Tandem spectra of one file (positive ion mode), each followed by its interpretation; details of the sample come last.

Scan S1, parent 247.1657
above 40% of base peak: 124.0868 [C6H10N3+ (loss of C6H9N3)] | 10-40%: 80.9490 148.0851 151.1256 165.1124 [C8H13N4+ (loss of C4H6N2)] 185.0710 206.1379 214.2652 247.1658 [C12H19N6+ precursor] | below 10%: 215.8711
Assignment: Best ion formula, uncertain: C12H19N6+. This scan alone may not settle the call. Estimated probability 0.88. tR 822 s.

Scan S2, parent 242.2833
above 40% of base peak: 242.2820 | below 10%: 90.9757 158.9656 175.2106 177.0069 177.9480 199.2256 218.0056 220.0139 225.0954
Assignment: Best ion formula, uncertain: C16H36N+. tR 826 s.

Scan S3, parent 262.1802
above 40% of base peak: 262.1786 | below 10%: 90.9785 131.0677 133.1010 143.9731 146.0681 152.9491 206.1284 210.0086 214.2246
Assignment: Best ion formula, uncertain: C16H24NO2+. tR 853 s.

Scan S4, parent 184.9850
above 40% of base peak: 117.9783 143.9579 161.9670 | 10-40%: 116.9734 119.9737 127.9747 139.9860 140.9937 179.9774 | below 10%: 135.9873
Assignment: Likely inorganic or metal-containing ion. Estimated probability 0.80. tR 847 s.

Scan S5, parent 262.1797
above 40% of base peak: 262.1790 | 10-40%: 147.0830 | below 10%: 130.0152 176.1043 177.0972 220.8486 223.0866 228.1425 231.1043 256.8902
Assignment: Composition C16H24NO2+; not identified further. This scan alone may not settle the call. tR 820 s.

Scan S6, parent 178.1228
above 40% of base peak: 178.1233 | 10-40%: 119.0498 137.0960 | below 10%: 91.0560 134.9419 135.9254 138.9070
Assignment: Best ion formula, uncertain: C11H16NO+. tR 855 s.

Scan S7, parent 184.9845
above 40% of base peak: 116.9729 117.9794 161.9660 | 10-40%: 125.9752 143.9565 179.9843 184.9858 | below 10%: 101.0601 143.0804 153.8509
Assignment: Likely inorganic or metal-containing ion. Estimated probability 0.80. tR 845 s.

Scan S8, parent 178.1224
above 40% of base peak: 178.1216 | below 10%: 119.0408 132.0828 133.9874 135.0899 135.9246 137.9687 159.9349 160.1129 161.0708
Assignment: Best ion formula, uncertain: C11H16NO+. tR 858 s.

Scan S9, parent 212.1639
above 40% of base peak: 130.0853 [C6H12NO2+ (loss of C6H10)] 212.1627 [C12H22NO2+ precursor] | 10-40%: 82.9434 97.1012 [C7H13+ (loss of C5H9NO2)] 112.0762 [C6H10NO+ (loss of C6H12O)] 123.0826 | below 10%: 125.0074 137.0913 170.1810
Assignment: Ion C12H22NO2+, likely [M+H]+ of C12H21NO2; structure open. This scan alone may not settle the call. Estimated probability 0.81. tR 826 s.
Ranked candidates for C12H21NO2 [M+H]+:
  1-(cyclohexylamino)cyclopentane-1-carboxylic acid, O=C(O)C1(NC2CCCCC2)CCCC1: 0.13
  cyclohexyl piperidine-2-carboxylate, O=C(OC1CCCCC1)C1CCCCN1: 0.04
  cyclohexyl piperidine-1-carboxylate, O=C(OC1CCCCC1)N1CCCCC1: 0.03
  not listed: 0.80

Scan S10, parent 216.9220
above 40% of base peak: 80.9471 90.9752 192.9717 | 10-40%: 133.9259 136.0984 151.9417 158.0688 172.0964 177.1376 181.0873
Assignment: Reads as salt cluster ion (C2H2O4ClNa4+). This scan alone may not settle the call. Estimated probability 0.95. tR 827 s.

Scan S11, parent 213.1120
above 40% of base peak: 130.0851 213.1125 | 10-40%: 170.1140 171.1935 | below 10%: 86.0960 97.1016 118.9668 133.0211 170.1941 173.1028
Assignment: By mass alone: 97.1016 C7H13+. Formula: undetermined. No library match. tR 823 s.

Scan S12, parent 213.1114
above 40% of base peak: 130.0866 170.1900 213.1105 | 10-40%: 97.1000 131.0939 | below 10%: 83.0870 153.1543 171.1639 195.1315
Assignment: By mass alone: 97.1000 C7H13+. Formula: undetermined. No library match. tR 831 s.

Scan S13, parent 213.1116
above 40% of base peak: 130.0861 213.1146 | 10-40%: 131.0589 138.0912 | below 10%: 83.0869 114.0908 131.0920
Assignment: By mass alone: 138.0912 C8H12NO+. Formula: undetermined. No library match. tR 817 s.

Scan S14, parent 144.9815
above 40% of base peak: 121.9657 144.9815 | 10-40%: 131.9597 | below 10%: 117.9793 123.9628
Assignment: Likely inorganic or metal-containing ion. Estimated probability 0.80. tR 850 s.

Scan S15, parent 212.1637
above 40% of base peak: 130.0854 [C6H12NO2+ (loss of C6H10)] 212.1628 [C12H22NO2+ precursor] | 10-40%: 82.9444 171.1108 | below 10%: 129.0439 131.0883 149.9384 170.0869 170.1860 196.0926
Assignment: Composition C12H22NO2+; not identified further. This scan alone may not settle the call. Estimated probability 0.97. tR 857 s.
Ranked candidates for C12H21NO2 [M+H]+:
  1-cyclohexylpiperidine-2-carboxylic acid, O=C(O)C1CCCCN1C1CCCCC1: 0.22
  1-(cyclohexylamino)cyclopentane-1-carboxylic acid, O=C(O)C1(NC2CCCCC2)CCCC1: 0.18
  cyclohexyl piperidine-2-carboxylate, O=C(OC1CCCCC1)C1CCCCN1: 0.04
  not listed: 0.56

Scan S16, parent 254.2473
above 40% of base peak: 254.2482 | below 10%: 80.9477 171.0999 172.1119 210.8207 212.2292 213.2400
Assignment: Best ion formula, uncertain: C16H32NO+. This scan alone may not settle the call. tR 820 s.

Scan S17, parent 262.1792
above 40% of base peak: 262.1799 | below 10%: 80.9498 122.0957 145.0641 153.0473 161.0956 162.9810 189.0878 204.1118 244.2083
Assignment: Composition C16H24NO2+; not identified further. This scan alone may not settle the call. tR 818 s.

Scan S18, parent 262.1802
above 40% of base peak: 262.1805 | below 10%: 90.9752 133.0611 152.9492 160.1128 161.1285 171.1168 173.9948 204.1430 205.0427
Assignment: Mass differences fit C3H9NO2 to 171.1168. By mass alone: 171.1168 C13H15+. Formula: undetermined. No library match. tR 852 s.

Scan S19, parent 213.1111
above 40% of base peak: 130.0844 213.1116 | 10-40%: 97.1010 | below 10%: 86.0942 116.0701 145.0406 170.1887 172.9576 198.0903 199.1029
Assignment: By mass alone: 97.1010 C7H13+. Formula: undetermined. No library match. tR 819 s.

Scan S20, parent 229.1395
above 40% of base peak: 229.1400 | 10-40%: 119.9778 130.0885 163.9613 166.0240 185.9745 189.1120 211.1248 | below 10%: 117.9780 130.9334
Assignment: Formula: undetermined. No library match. tR 818 s.

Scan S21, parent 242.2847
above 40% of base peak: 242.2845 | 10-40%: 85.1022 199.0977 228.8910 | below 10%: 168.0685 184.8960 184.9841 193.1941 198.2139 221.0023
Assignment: Best ion formula, uncertain: C16H36N+. tR 825 s.

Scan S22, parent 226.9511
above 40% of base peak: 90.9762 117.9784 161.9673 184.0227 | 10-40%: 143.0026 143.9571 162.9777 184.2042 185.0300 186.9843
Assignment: Likely inorganic or metal-containing ion. Estimated probability 0.80. tR 822 s.

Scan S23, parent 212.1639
above 40% of base peak: 130.0861 [C6H12NO2+ (loss of C6H10)] 212.1651 [C12H22NO2+ precursor] | below 10%: 83.0847 [C6H11+ (loss of C6H11NO2)] 86.0949 111.1148 149.9378 170.0669 170.2071 184.0246 195.1159
Assignment: Ion C12H22NO2+, likely [M+H]+ of C12H21NO2; structure open. This scan alone may not settle the call. Estimated probability 0.81. tR 825 s.
Ranked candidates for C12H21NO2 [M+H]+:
  1-(cyclohexylamino)cyclopentane-1-carboxylic acid, O=C(O)C1(NC2CCCCC2)CCCC1: 0.13
  cyclohexyl piperidine-2-carboxylate, O=C(OC1CCCCC1)C1CCCCN1: 0.04
  cyclohexyl piperidine-1-carboxylate, O=C(OC1CCCCC1)N1CCCCC1: 0.03
  not listed: 0.80

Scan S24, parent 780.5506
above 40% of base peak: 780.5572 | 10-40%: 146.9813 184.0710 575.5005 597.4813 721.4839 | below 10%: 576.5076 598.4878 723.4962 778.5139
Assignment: Formula: undetermined. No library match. tR 829 s.

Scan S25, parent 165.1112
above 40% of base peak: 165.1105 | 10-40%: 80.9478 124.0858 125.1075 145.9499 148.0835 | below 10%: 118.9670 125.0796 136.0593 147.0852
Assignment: Best ion formula, uncertain: C6H14N4Na+. The call may need more than this one scan. tR 856 s.

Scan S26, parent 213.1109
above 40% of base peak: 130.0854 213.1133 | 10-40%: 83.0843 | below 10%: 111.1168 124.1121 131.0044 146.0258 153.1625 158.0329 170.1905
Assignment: By mass alone: 111.1168 C8H15+. Formula: undetermined. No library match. tR 844 s.

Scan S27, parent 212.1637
above 40% of base peak: 130.0859 [C6H12NO2+ (loss of C6H10)] 212.1644 [C12H22NO2+ precursor] | 10-40%: 170.1886 | below 10%: 82.9426 97.1003 [C7H13+ (loss of C5H9NO2)] 101.0593 [C5H9O2+ (loss of C7H13N)] 109.0998 117.9578 131.0967 185.1046
Assignment: Ion C12H22NO2+, likely [M+H]+ of C12H21NO2; structure open. This scan alone may not settle the call. Estimated probability 0.79. tR 858 s.
Ranked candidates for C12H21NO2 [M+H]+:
  1-(cyclohexylamino)cyclopentane-1-carboxylic acid, O=C(O)C1(NC2CCCCC2)CCCC1: 0.12
  cyclohexyl piperidine-2-carboxylate, O=C(OC1CCCCC1)C1CCCCN1: 0.03
  cyclohexyl piperidine-1-carboxylate, O=C(OC1CCCCC1)N1CCCCC1: 0.03
  not listed: 0.82

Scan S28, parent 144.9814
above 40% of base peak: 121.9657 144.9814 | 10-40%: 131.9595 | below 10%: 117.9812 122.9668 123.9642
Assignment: Likely inorganic or metal-containing ion. Estimated probability 0.80. tR 846 s.

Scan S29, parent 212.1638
above 40% of base peak: 130.0854 [C6H12NO2+ (loss of C6H10)] 212.1652 [C12H22NO2+ precursor] | 10-40%: 97.1008 [C7H13+ (loss of C5H9NO2)] 131.0851 [C10H11+ (loss of C2H11NO2)] | below 10%: 84.0847 129.0469 132.0916 151.0952 170.1902
Assignment: Ion C12H22NO2+, likely [M+H]+ of C12H21NO2; structure open. Estimated probability 0.84. tR 827 s.
Ranked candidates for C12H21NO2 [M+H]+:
  1-(cyclohexylamino)cyclopentane-1-carboxylic acid, O=C(O)C1(NC2CCCCC2)CCCC1: 0.14
  cyclohexyl piperidine-2-carboxylate, O=C(OC1CCCCC1)C1CCCCN1: 0.04
  cyclohexyl piperidine-1-carboxylate, O=C(OC1CCCCC1)N1CCCCC1: 0.04
  not listed: 0.78

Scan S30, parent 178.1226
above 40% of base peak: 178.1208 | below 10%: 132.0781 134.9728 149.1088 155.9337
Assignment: Best ion formula, uncertain: C11H16NO+. tR 857 s.

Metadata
Sample origin: Mus musculus
Mass spectrometer: Bruker impact HD (Q-TOF)
Time: embryonic day 15.5
Data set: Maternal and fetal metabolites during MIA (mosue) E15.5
